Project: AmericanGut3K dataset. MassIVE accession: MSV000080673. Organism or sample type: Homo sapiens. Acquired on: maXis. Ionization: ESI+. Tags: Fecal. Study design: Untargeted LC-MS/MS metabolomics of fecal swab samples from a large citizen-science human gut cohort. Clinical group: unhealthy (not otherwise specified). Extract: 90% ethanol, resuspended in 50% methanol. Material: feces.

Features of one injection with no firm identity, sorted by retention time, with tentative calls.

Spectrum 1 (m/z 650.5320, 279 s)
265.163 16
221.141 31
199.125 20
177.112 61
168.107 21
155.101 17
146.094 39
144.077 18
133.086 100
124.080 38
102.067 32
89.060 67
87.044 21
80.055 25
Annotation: Low-mass fragments fit 144.077 C5H10N3O2+, 89.060 C4H9O2+, 87.044 C4H7O2+. Possible markers: 89.060 (polyethylene glycol unit). Ranked ion formulas (unconfirmed): C34H72N3O8+, score 0.11. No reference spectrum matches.

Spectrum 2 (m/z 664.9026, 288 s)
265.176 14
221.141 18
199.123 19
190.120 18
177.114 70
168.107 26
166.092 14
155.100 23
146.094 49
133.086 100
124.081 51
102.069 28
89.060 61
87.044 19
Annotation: Low-mass fragments fit 89.060 C4H9O2+, 87.044 C4H7O2+. Possible markers: 89.060 (polyethylene glycol unit). No formula scored well. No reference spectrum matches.

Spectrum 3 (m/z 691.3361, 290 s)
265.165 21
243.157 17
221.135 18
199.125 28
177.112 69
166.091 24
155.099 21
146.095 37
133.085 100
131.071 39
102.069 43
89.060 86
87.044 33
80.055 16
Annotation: Low-mass fragments fit 131.071 C6H11O3+, 89.060 C4H9O2+, 87.044 C4H7O2+. Possible markers: 89.060 (polyethylene glycol unit). No formula scored well. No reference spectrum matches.

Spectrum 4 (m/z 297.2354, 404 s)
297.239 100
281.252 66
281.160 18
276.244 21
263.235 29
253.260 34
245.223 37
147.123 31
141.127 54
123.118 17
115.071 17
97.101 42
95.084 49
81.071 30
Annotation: No formula scored well. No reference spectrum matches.

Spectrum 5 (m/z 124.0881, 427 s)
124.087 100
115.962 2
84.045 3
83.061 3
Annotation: Tentative composition C6H10N3+.
